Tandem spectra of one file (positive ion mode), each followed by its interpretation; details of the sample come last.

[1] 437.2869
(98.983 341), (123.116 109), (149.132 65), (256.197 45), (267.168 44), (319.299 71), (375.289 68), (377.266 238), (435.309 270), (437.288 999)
Best ion formula, uncertain: C23H42NaO6+. Confidence 0.58. tR 7.3 min.
Assigned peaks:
123.116 C9H15+
149.132 C11H17+
319.299 C22H39O+
377.266 C21H38NaO4+ (loss of C2H4O2)
437.288 precursor

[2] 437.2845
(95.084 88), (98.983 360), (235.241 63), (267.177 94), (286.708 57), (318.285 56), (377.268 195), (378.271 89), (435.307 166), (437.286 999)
No confident formula. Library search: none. tR 7.3 min.

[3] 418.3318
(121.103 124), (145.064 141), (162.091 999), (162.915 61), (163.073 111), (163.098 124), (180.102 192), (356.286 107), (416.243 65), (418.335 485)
Ion C26H44NO3+, likely [M+H]+ of C26H43NO3; structure open. Confidence 0.84. tR 7.3 min.
Assigned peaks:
145.064 C10H9O+
162.091 C10H12NO+
180.102 C10H14NO2+
418.335 precursor

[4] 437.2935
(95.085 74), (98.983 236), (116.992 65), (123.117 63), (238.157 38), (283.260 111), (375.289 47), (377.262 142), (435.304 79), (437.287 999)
Fragments with one fitting formula: 123.117 C9H15+, 95.085 C7H11+. No confident formula. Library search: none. tR 7.4 min.

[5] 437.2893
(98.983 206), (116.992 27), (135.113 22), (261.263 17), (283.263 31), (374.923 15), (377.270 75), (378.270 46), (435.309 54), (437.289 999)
Best ion formula, uncertain: C25H41O6+. This scan alone may not settle the call. tR 7.4 min.

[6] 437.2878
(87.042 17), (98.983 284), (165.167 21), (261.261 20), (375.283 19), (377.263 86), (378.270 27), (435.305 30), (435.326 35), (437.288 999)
Best ion formula, uncertain: C25H41O6+. This scan alone may not settle the call. tR 7.4 min.

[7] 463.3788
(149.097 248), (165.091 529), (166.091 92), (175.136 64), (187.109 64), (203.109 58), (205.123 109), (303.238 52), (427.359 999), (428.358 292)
Composition C29H51O4+; not identified further. This scan alone may not settle the call. tR 7.4 min.

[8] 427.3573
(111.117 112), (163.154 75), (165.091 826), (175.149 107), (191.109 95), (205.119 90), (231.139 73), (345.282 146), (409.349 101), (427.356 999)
Ion C29H47O2+, likely [M+H]+ of C29H46O2; structure open. Confidence 0.76. tR 7.5 min.
Possible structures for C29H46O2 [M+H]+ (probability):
Cc1c(C)c2c(c(C)c1O)CCC(C)(CCCC(C)CC=CC(C)C=CCC(C)C)O2, p=0.20
CC(C)=CCCC(C)=CCCC(C)CCCC1(C)CCc2c(C)c(O)c(C)c(C)c2O1, p=0.19
C=CC(C(C)CCC=C(C)CCCC(C)C)C1(C)CCc2c(C)c(O)c(C)c(C)c2O1, p=0.08
none of these, p=0.53
Assigned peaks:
111.117 C8H15+
165.091 C10H13O2+
175.149 C13H19+
427.356 precursor

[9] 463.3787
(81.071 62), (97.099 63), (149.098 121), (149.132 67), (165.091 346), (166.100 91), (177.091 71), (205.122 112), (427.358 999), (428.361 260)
[M+H]+ of C29H50O4; a weak lead is Cc1c(C)c2c(c(C)c1O)CCC(C)(CCCC(C)CCCC(C)(O)CCCC(C)(C)O)O2 or something close to it. Confidence 0.51. tR 7.5 min.
Possible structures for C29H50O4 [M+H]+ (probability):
Cc1c(C)c2c(c(C)c1O)CCC(C)(CCCC(C)CCCC(C)(O)CCCC(C)(C)O)O2, p=0.37
CC1=C(C)C(=O)C(CCC(C)(O)CCCC(C)CCCC(C)CCCC(C)(C)O)=C(C)C1=O, p=0.10
Cc1c(C)c2c(c(C)c1O)CCC(C)(CCCC(C)CC(O)CC(C)CCCC(C)(C)O)O2, p=0.09
Cc1c(C)c2c(c(C)c1O)CC(O)C(C)(CCCC(C)CCCC(C)CCCC(C)CO)O2 (in silico), p=0.04
none of these, p=0.40
Assigned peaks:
149.132 C11H17+
165.091 C10H13O2+
177.091 C11H13O2+
205.122 C13H17O2+
427.358 C29H47O2+ (loss of 2 H2O)

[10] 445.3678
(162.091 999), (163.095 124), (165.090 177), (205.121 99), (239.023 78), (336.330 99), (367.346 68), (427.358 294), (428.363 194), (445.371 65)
Best ion formula, uncertain: C29H49O3+. tR 7.5 min.

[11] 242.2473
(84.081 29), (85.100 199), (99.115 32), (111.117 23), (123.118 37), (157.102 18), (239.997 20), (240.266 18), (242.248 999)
Composition C15H32NO+; not identified further. This scan alone may not settle the call. Confidence 0.94. tR 7.6 min.
Assigned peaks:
84.081 C5H10N+
85.100 C6H13+
111.117 C8H15+
242.248 precursor

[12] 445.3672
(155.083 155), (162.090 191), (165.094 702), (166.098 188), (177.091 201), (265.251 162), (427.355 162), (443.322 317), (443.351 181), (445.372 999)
Neutral losses: H2O to 427.355. No confident formula. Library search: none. tR 7.6 min.

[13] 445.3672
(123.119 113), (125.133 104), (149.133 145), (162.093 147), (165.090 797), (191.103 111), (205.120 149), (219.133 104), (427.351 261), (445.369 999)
Best ion formula, uncertain: C29H49O3+. tR 7.6 min.

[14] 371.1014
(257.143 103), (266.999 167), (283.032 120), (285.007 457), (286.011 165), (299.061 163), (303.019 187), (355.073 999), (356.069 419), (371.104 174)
Reads as siloxane background ion. Confidence 0.95. tR 7.6 min.

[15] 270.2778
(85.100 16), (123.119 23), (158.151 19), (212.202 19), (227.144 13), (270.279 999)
Composition C17H36NO+; not identified further. This scan alone may not settle the call. tR 7.6 min.

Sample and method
Sample origin: Homo sapiens
Mass spectrometer: maXis impact HD
Study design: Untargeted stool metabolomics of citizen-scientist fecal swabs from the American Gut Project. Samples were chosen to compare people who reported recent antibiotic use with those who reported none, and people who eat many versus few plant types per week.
Material: stool (fecal swab)
Method: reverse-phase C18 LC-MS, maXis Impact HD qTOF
Extract: 90% ethanol-water
Dataset: American Gut Phase 1 - Metabolomics
